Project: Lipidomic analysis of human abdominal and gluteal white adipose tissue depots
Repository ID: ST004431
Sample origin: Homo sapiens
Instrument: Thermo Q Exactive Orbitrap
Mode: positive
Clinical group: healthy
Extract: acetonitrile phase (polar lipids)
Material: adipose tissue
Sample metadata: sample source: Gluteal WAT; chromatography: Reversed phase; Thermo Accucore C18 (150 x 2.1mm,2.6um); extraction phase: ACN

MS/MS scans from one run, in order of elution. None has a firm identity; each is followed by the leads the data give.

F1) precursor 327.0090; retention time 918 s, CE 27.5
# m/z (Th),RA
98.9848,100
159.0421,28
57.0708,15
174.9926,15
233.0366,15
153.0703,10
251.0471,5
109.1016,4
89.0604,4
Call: Tentative composition C9H19Cl3O4P+. The spectrum may be mixed.

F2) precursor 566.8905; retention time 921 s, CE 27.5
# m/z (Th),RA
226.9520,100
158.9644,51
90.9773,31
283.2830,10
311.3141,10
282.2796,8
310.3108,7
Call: Probably not a sample metabolite as such: salt cluster ion, C8O8F12Na5+. (p = 0.82)

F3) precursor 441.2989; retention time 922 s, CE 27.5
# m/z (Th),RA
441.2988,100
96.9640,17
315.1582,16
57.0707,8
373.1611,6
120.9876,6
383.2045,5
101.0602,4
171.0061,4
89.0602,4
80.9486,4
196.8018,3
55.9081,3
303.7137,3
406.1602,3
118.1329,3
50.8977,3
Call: The ion is C26H42NaO4+. Another ion of the same compound would help confirm this.

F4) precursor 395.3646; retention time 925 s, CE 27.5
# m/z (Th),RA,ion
395.3642,100,precursor
377.3533,73,C24H45N2O+ loss of H2O
197.2017,44,C12H25N2+ loss of C12H22O2
89.0604,6,
133.0863,4,
96.9655,3,
96.9621,3,
123.9411,3,
180.1754,3,C12H22N+
Call: Tentative composition C24H47N2O2+. (p = 0.78).
Candidates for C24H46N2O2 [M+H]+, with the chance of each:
- 1,14-diazacyclohexacosane-2,15-dione, O=C1CCCCCCCCCCCNC(=O)CCCCCCCCCCCN1: 35%
- something else: 65%

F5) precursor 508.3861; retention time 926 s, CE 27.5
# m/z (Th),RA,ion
135.1172,100,C10H15+
89.0604,54,C4H9O2+
133.0863,52,C6H13O3+
191.1797,24,C14H23+
195.1232,23,C8H19O5+
121.1016,22,C9H13+
95.0862,21,C7H11+
372.1666,17,
151.0969,14,C6H15O4+
239.1494,14,C10H23O6+
283.1761,14,C12H27O7+
83.0863,13,C6H11+
107.0862,13,C8H11+
96.9623,13,
149.1329,13,C11H17+
177.1126,12,C8H17O4+
109.1017,12,C8H13+
96.9658,10,
Call: C26H54NO8+; most likely C26H50O8 as [M+NH4]+. No structure assigned. (p = 0.76)

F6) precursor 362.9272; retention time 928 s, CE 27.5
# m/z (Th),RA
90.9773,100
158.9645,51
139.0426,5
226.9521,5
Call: Probably not a sample metabolite as such: salt cluster ion, C5H5O10Na6+. (p = 0.94)

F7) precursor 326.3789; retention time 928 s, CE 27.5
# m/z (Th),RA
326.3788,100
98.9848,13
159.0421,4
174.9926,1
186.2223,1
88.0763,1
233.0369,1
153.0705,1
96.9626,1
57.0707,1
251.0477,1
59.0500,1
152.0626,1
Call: Tentative composition C22H48N+.

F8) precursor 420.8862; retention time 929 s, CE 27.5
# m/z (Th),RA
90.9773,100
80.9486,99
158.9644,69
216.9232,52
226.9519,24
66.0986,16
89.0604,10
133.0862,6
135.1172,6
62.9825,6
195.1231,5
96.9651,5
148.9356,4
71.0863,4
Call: Reads as inorganic or metal-containing ion. (p = 0.80)

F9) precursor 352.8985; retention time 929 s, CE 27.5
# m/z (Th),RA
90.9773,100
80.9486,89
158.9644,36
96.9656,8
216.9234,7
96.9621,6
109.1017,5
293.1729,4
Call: Reads as inorganic or metal-containing ion. (p = 0.80)

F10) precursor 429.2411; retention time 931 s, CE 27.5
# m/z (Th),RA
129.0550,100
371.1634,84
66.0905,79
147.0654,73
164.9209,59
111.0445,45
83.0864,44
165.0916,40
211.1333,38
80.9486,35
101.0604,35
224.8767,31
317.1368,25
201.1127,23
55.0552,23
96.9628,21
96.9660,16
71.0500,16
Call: Probably not a sample metabolite as such: magnesium adduct ion, MgC14H37N4O9+. (p = 0.59)

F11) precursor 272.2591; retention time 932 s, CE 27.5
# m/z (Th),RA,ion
272.2589,100,precursor
104.0712,18,C4H10NO2+ loss of C12H24
58.0660,9,C3H8N+
57.0708,4,C4H9+
90.9773,4,
71.0864,3,C5H11+
65.9110,3,
90.0556,2,C3H8NO2+ loss of C13H26
85.1019,2,C6H13+ loss of C10H21NO2
65.9130,1,
212.1650,1,
136.0065,1,
96.9652,1,
95.0860,1,C7H11+ loss of C9H23NO2
Call: [M+H]+ of C16H33NO2; probably 2-(Dodecyldimethylammonio)acetate, CCCCCCCCCCCC[N+](C)(C)CC(=O)[O-] or a near isomer. (p = 0.71).
Candidates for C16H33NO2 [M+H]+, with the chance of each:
- 2-(Dodecyldimethylammonio)acetate, CCCCCCCCCCCC[N+](C)(C)CC(=O)[O-]: 71%
- something else: 29%

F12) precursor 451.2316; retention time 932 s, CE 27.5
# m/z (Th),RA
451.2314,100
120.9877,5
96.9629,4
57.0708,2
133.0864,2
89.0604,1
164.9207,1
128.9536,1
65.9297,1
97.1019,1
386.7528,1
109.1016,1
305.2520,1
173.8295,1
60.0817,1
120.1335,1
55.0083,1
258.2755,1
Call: The ion is C22H36NaO8+. Another ion of the same compound would help confirm this.

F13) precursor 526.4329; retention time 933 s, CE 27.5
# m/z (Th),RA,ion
89.0604,100,
133.0863,91,
177.1126,19,
102.0919,18,
149.1175,16,C7H17O3+
327.2019,11,C14H31O8+ loss of C13H29N
71.0863,10,C5H11+
107.0707,10,C4H11O3+
85.1019,9,C6H13+
57.0707,9,C4H9+
96.9647,7,
128.9538,6,
121.1228,5,
227.2007,4,C14H27O2+
Call: C27H60NO8+; most likely C27H56O8 as [M+NH4]+. No structure assigned. Class: Organooxygen compounds. (p = 0.89).
Candidates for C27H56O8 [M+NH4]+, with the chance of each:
- CCCCCCCCCCCCCOCCOCCOCCOCCOCCOCCOCCO: 23%
- CC(C)CCCCCCCCCCOCCOCCOCCOCCOCCOCCOCCO: 7%
- CCCCCCCCCCCC(C)OCCOCCOCCOCCOCCOCCOCCO (in silico): 4%
- something else: 66%

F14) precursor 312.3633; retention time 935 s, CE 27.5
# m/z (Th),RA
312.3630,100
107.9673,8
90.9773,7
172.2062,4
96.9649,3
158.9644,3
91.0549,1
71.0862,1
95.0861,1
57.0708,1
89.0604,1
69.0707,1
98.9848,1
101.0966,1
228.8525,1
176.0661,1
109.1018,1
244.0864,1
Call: By mass alone: 172.2062 C11H26N+, 109.1018 C8H13+, 101.0966 C6H13O+, 95.0861 C7H11+, 91.0549 C7H7+, 89.0604 C4H9O2+.

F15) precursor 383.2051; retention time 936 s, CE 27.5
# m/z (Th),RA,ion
383.2048,100,precursor
327.1419,17,C14H24NaO7+ loss of C4H8
267.1207,8,C12H20NaO5+ loss of C6H12O2
281.1365,5,C13H22NaO5+ loss of C5H10O2
207.0632,1,C9H12NaO4+ loss of C9H20O3
95.0861,1,C7H11+
271.0794,1,C10H16NaO7+ loss of C8H16
253.0691,1,C10H14NaO6+ loss of C8H18O
57.0707,1,C4H9+ (piece *CCCC)
225.0737,1,C9H14NaO5+ loss of C9H18O2
Call: Likely Tributyl citrate, CCCCOC(=O)CC(O)(CC(=O)OCCCC)C(=O)OCCCC (C18H32O7, [M+Na]+). (p = 0.89).
Candidates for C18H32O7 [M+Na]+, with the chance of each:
- Tributyl citrate, CCCCOC(=O)CC(O)(CC(=O)OCCCC)C(=O)OCCCC: 89%
- tris(2-methylpropyl) 2-hydroxypropane-1,2,3-tricarboxylate, CC(C)COC(=O)CC(O)(CC(=O)OCC(C)C)C(=O)OCC(C)C: 6%
- something else: 5%

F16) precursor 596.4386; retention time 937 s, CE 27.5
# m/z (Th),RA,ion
135.1172,100,C10H15+
89.0604,65,C4H9O2+
133.0863,57,C6H13O3+
191.1800,22,C14H23+
107.0859,18,C8H11+
177.1125,18,C8H17O4+
83.0862,17,C6H11+
239.1493,13,C10H23O6+
109.1017,13,C8H13+
121.1016,12,C9H13+
95.0862,12,C7H11+
149.1328,12,C11H17+
149.1177,10,C7H17O3+
69.0707,10,C5H9+
195.1234,10,C8H19O5+
93.0704,9,C7H9+
96.9634,9,
283.1755,8,C12H27O7+
Call: Tentative composition C30H62NO10+. (p = 0.52)

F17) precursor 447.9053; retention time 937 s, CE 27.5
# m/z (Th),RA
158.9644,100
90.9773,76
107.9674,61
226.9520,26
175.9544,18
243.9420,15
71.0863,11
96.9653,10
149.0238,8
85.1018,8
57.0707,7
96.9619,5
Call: Reads as inorganic or metal-containing ion. (p = 0.80)

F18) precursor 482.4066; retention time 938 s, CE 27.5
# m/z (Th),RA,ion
89.0604,100,
133.0863,94,
177.1126,26,
283.1755,25,C12H27O7+ loss of C13H29N
149.1176,21,C7H17O3+
96.9637,16,
57.0708,13,C4H9+
107.0709,11,C4H11O3+
239.1497,9,C10H23O6+
85.1019,9,C6H13+
135.0033,8,
90.9773,8,
71.0863,7,C5H11+
288.9222,6,
195.1237,6,C8H19O5+
227.2006,5,C14H27O2+
80.9485,5,
87.0811,5,C5H11O+
Call: C25H56NO7+; most likely C25H52O7 as [M+NH4]+. No structure assigned. (p = 0.88).
Candidates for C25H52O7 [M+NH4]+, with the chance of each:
- CCCCCCCCCCCCCOCCOCCOCCOCCOCCOCCO: 24%
- CCCCCCCCCCCC(C)OCCOCCOCCOCCOCCOCCO (in silico): 8%
- something else: 68%

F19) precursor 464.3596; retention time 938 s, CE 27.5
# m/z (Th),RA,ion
135.1172,100,C10H15+
133.0864,56,
89.0604,52,
239.1492,39,C10H23O6+
96.9629,31,
191.1797,30,C14H23+
195.1233,29,C8H19O5+
95.0862,26,C7H11+
151.0968,25,C6H15O4+
121.1016,24,C9H13+
107.9673,21,
107.0860,19,C8H11+
90.9773,17,
109.1018,17,C8H13+
171.1382,16,C10H19O2+
83.0863,15,C6H11+
123.9411,14,
149.1174,14,C7H17O3+
Call: Tentative composition C24H50NO7+. This spectrum alone may not be enough to confirm it. (p = 0.81).
Candidates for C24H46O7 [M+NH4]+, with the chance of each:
- Tetraethylene glycol di(2-ethylhexanoate), CCCCC(CC)C(=O)OCCOCCOCCOCCOC(=O)C(CC)CCCC: 48%
- 2-[2-[2-(2-octanoyloxyethoxy)ethoxy]ethoxy]ethyl octanoate, CCCCCCCC(=O)OCCOCCOCCOCCOC(=O)CCCCCCC: 3%
- something else: 49%

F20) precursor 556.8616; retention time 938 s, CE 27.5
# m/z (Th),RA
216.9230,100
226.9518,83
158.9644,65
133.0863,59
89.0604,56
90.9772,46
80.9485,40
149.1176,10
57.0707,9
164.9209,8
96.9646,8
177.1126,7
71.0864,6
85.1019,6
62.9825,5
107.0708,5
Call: Reads as inorganic or metal-containing ion. (p = 0.80)

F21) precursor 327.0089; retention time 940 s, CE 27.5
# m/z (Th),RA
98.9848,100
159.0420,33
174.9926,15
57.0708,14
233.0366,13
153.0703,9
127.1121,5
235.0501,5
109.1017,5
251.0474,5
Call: Tentative composition C9H19Cl3O4P+. The spectrum may be mixed.

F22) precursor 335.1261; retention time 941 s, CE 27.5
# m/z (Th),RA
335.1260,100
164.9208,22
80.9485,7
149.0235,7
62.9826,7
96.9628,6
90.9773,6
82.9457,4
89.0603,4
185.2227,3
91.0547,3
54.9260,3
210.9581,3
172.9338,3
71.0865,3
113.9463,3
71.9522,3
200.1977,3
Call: The ion is C19H20NaO4+. Another ion of the same compound would help confirm this.

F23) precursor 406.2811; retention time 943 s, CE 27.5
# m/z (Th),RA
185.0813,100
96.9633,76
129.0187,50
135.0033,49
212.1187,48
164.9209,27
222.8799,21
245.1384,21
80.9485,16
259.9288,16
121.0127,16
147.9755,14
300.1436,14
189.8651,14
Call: C20H40NO7+; most likely C20H36O7 as [M+NH4]+. No structure assigned.

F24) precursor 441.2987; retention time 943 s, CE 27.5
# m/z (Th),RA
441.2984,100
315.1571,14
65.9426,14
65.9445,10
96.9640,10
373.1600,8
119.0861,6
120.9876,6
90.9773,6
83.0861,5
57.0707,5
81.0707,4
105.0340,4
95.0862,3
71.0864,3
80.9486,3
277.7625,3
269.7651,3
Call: Tentative composition C26H42NaO4+. Another ion of the same compound would help confirm this.

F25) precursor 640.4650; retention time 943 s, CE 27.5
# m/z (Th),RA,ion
135.1172,100,C10H15+
89.0604,60,C4H9O2+
133.0864,54,C6H13O3+
191.1798,25,C14H23+
121.1018,23,C9H13+
96.9636,21,
300.8957,19,
107.0861,16,C8H11+
83.0862,15,C6H11+
177.1130,14,C8H17O4+
109.1018,12,C8H13+
149.1329,12,C11H17+
232.9087,11,
69.0706,9,C5H9+
149.1177,9,C7H17O3+
95.0862,9,C7H11+
239.1495,9,C10H23O6+
283.1760,8,C12H27O7+
Call: Tentative composition C32H66NO11+. This spectrum alone may not be enough to confirm it. (p = 0.79)
